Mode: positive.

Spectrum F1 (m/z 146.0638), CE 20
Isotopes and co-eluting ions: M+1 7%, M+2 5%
strong (>30%): 116.0535 [C5H10NS+ loss of CH2O] 103.0341 100.0758 [C5H10NO+ loss of CH2S]
Call: Ion formula probably C6H12NOS+. Elutes at 19 s.

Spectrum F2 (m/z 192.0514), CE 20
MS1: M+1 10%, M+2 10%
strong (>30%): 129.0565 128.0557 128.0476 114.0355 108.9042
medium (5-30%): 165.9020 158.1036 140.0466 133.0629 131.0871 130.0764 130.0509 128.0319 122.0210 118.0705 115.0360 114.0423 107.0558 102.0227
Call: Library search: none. No formula scored well. Low-mass fragments fit 130.0509 C5H8NO3+. Elutes at 20 s.

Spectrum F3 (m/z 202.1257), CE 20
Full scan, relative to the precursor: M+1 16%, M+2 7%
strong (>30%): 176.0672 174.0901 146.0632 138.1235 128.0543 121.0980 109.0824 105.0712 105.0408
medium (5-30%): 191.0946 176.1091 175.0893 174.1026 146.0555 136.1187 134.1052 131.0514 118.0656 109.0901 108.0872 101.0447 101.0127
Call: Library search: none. No formula scored well. Precursor loses C4H8 to 146.0632. Low-mass fragments fit 105.0712 C8H9+. Elutes at 21 s.

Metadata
Listed for the study as a whole: Arabidopsis thaliana, Oryza sativa, Solanum melongena, blank sample
MS platform: Waters XEVO-G2QTOF
Title: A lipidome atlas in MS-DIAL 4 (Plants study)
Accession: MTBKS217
